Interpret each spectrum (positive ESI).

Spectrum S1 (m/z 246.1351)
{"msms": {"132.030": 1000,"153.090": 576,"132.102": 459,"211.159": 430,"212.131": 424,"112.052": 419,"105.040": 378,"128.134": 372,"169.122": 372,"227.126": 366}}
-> Formula: undetermined. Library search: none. Observed at 113 s.

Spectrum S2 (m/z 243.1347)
{"msms": {"197.131": [1000, "C10H17N2O2+ (CH2O2 lost)"],"243.137": [517, "precursor"],"132.101": [343, "C6H14NO2+"],"95.049": [277, "C6H7O+"],"143.111": 249,"225.152": 228,"149.098": [214, "C10H13O+ (CH6N2O3 lost)"],"236.142": 185,"103.982": 171,"234.090": 169}}
-> Best ion formula, uncertain: C11H19N2O4+. Class: Carboxylic acids and derivatives. Observed at 127 s.
Ranked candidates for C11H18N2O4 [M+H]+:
Pyroglutamylleucine, CC(C)CC(NC(=O)C1CCC(=O)N1)C(=O)O: 38%
other: 62%

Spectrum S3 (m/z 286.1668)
{"msms": {"172.063": [1000, "C7H10NO4+"],"286.167": [423, "precursor"],"209.118": [247, "C12H17O3+ (C2H7NO2 lost)"],"240.166": 227,"213.120": 205,"167.071": [194, "C9H11O3+"],"169.107": 158,"144.070": 133,"167.107": [130, "C10H15O2+"],"250.153": 125}}
-> Best ion formula, uncertain: C14H24NO5+. Observed at 141 s.

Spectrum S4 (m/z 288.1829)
{"msms": {"174.078": [1000, "C7H12NO4+"],"288.184": [486, "precursor"],"128.073": 484,"242.177": [400, "C13H24NO3+ (CH2O2 lost)"],"175.082": 172,"213.124": 104,"271.210": 93,"96.090": 87,"258.149": 84,"129.057": [81, "C6H9O3+"]}}
-> C14H26NO5+; most likely C14H25NO5 as [M+H]+. No structure assigned. Class: Carboxylic acids and derivatives. This scan alone may not settle the call. Observed at 150 s.

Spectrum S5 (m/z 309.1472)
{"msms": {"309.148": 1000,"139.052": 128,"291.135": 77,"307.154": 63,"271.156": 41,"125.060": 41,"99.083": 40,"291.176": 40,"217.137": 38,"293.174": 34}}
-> Precursor loses H2O to 291.135. Fragments with one fitting formula: 99.083 C6H11O+. Formula: undetermined. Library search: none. Observed at 177 s.

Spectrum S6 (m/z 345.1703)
{"msms": {"163.077": [1000, "C10H11O2+"],"181.051": [571, "C9H9O4+"],"131.051": [508, "C9H7O+"],"311.188": 407,"105.036": [377, "C7H5O+"],"133.065": [329, "C9H9O+"],"137.061": [314, "C8H9O2+"],"165.093": [309, "C10H13O2+"],"182.054": 270,"125.096": [257, "C8H13O+"]}}
-> C20H25O5+; most likely C20H24O5 as [M+H]+. No structure assigned. Observed at 181 s.

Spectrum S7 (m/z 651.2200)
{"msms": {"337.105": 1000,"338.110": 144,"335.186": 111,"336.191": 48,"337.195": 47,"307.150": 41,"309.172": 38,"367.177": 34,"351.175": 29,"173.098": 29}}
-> Likely Diethylene glycol dibenzoate, O=C(OCCOCCOC(=O)c1ccccc1)c1ccccc1 (C18H18O5, [2M+Na]+). This ion alone may not settle the call. Observed at 192 s.

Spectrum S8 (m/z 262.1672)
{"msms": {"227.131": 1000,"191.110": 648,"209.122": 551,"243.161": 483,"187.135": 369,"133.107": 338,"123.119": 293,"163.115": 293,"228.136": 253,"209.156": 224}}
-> Best ion formula, uncertain: C12H24NO5+. Observed at 200 s.

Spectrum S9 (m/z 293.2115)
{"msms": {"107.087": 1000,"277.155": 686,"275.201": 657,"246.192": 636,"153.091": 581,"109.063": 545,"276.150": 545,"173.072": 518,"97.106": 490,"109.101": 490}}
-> Best ion formula, uncertain: C18H29O3+. This scan alone may not settle the call. Much of the strong signal is not assigned to this ion. Observed at 208 s.

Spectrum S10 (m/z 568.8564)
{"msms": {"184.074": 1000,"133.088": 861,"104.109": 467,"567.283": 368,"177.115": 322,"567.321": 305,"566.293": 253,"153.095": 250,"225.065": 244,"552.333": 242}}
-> Fragments with one fitting formula: 104.109 C5H14NO+. Formula: undetermined. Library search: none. Observed at 216 s.

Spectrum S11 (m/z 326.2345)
{"msms": {"107.088": [1000, "C8H11+"],"240.162": [656, "C13H22NO3+ (C5H10O lost)"],"143.107": [519, "C8H15O2+"],"209.157": [509, "C13H21O2+"],"231.174": [500, "C16H23O+ (C2H9NO3 lost)"],"227.166": [495, "C13H23O3+ (C5H9NO lost)"],"179.115": 490,"119.049": [481, "C8H7O+"],"233.191": [481, "C16H25O+ (C2H7NO3 lost)"],"306.211": 453}}
-> Best ion formula, uncertain: C18H32NO4+. Observed at 226 s.

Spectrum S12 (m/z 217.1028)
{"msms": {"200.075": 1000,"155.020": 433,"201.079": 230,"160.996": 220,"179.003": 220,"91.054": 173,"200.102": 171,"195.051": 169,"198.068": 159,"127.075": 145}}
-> Ion formula C9H17N2O2S+; adduct and structure open. This scan alone may not settle the call. Much of the strong signal is not assigned to this ion. Observed at 226 s.

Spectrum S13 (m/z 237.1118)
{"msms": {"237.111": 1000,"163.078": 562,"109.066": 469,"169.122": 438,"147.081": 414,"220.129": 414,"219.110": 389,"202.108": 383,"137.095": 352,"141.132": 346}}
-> Ion formula C11H18NaO4+; adduct and structure open. This ion alone may not settle the call. Observed at 228 s.

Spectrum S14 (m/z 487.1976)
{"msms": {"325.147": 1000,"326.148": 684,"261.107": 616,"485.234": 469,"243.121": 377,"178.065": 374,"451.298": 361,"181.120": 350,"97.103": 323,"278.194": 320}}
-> Precursor loses C6H10O5 to 325.147. Fragments with one fitting formula: 97.103 C7H13+. Formula: undetermined. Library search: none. Observed at 245 s.

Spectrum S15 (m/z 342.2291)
{"msms": {"163.078": [1000, "C10H11O2+"],"342.229": [177, "precursor"],"105.036": [165, "C7H5O+"],"228.127": [153, "C11H18NO4+"],"249.189": [143, "C16H25O2+ (C2H7NO3 lost)"],"326.234": 126,"267.197": [114, "C16H27O3+ (C2H5NO2 lost)"],"324.217": [110, "C18H30NO4+ (H2O lost)"],"189.116": 108,"268.197": 108}}
-> Best ion formula, uncertain: C18H32NO5+. Observed at 268 s.

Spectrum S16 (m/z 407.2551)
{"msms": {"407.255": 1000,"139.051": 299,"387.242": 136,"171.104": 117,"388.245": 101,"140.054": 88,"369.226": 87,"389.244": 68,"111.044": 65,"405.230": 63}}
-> Precursor loses H2O to 389.244. Formula: undetermined. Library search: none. Observed at 270 s.

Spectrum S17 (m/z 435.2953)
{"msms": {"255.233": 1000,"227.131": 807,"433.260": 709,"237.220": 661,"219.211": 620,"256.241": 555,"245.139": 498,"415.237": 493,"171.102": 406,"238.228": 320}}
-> Precursor loses C6H12O6 to 255.233. Formula: undetermined. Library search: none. Observed at 270 s.

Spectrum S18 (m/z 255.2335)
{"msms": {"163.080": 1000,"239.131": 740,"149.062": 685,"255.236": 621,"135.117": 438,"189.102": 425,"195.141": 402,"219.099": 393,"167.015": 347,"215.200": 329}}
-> Best ion formula, uncertain: C16H31O2+. Much of the strong signal is not assigned to this ion. Observed at 271 s.

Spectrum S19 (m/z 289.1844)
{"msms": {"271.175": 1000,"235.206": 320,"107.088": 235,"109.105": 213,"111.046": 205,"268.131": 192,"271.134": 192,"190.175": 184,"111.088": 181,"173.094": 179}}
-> Precursor loses H2O to 271.175. Fragments with one fitting formula: 107.088 C8H11+. Formula: undetermined. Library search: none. Observed at 276 s.

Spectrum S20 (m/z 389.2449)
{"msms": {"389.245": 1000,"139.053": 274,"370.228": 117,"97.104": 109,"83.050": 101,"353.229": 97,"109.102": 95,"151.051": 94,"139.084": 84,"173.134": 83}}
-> Fragments with one fitting formula: 173.134 C13H17+. Formula: undetermined. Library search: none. Observed at 282 s.

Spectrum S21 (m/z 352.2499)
{"msms": {"334.239": [1000, "C20H32NO3+ (H2O lost)"],"352.249": [647, "precursor"],"335.239": 331,"95.087": [122, "C7H11+"],"121.101": [110, "C9H13+"],"210.114": [109, "C11H16NO3+"],"350.205": 100,"109.102": [94, "C8H13+"],"88.041": [92, "C3H6NO2+"],"198.115": [85, "C10H16NO3+"]}}
-> Best ion formula, uncertain: C20H34NO4+. Observed at 288 s.

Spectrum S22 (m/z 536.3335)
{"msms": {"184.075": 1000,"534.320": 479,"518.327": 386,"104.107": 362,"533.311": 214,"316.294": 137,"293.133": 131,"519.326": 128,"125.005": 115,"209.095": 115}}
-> Precursor loses H2O to 518.327. Fragments with one fitting formula: 104.107 C5H14NO+. Formula: undetermined. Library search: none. Observed at 290 s.

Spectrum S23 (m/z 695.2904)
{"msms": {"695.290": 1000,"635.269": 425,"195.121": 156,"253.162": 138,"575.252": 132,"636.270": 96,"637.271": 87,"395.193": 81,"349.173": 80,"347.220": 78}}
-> Precursor loses C2H4O2 to 635.269. Formula: undetermined. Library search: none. Observed at 297 s.

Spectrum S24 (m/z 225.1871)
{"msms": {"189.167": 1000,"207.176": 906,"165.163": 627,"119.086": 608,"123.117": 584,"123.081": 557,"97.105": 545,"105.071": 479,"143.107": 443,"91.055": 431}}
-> Ion formula C14H25O2+; adduct and structure open. Observed at 304 s.

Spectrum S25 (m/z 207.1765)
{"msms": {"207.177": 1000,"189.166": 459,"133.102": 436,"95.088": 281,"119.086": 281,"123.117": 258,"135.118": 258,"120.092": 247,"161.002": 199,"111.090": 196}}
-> Ion formula C14H23O+; adduct and structure open. Observed at 304 s.

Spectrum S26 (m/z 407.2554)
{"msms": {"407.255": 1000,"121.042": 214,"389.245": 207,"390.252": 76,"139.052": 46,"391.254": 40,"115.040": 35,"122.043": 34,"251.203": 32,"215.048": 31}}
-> Precursor loses H2O to 389.245. Formula: undetermined. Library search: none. Observed at 305 s.

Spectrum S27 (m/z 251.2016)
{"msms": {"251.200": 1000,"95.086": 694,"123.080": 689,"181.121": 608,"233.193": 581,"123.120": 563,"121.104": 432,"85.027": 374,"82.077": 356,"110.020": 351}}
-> Best ion formula, uncertain: C16H27O2+. Observed at 313 s.

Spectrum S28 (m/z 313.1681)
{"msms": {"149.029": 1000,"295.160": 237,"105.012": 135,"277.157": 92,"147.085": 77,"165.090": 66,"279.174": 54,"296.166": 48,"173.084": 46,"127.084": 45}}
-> Precursor loses H2O to 295.160. Formula candidates: C15H26N2O3P+ (score 0.41, explains 68%). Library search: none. Observed at 319 s.

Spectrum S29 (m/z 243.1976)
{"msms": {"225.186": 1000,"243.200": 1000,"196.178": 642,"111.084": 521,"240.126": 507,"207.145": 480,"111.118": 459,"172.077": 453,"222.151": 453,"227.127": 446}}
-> Best ion formula, uncertain: C14H27O3+. Much of the strong signal is not assigned to this ion. Observed at 320 s.

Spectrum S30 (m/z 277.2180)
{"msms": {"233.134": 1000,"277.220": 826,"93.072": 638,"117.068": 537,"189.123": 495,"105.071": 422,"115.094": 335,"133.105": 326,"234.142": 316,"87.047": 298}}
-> Best ion formula, uncertain: C18H29O2+. This scan alone may not settle the call. Much of the strong signal is not assigned to this ion. Observed at 321 s.

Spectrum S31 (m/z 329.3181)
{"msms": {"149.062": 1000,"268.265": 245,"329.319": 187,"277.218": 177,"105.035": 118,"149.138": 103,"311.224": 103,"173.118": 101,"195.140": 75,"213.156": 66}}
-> Formula candidates: C19H41N2O2+ (score 0.10, explains 36%). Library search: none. Observed at 321 s.

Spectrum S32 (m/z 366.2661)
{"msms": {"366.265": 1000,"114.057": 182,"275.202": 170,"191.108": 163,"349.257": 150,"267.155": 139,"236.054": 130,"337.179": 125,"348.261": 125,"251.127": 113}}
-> Best ion formula, uncertain: C21H36NO4+. Observed at 335 s.

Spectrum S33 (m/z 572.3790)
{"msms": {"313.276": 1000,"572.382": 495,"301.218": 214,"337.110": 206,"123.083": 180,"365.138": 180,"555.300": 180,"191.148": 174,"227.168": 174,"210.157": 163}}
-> Formula: undetermined. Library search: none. Observed at 347 s.

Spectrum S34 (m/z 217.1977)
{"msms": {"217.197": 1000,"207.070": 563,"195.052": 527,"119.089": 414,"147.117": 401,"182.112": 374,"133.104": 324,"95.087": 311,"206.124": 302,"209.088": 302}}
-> Best ion formula, uncertain: C16H25+. This ion alone may not settle the call. Much of the strong signal is not assigned to this ion. Observed at 350 s.

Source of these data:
Organism or sample type: Homo sapiens
Acquired on: maXis
Preparation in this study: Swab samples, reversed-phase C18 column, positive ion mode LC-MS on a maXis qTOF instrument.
Sample metadata: method: C18 column, positive mode, maXis; material: swab, ear
Title: Surferbiome Morocco
Keywords: surferbiome, americangut
MassIVE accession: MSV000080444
